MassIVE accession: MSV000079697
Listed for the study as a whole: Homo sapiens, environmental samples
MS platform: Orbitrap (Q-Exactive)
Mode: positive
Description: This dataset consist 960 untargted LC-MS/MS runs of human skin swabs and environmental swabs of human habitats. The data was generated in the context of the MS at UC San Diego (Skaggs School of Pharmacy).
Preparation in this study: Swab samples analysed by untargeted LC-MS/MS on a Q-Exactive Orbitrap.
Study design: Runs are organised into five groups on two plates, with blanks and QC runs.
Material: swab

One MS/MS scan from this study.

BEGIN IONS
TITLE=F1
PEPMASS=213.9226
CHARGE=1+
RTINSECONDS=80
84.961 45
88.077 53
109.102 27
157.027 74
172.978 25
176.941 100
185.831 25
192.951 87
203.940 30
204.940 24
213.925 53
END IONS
Reads as inorganic or metal-containing ion.
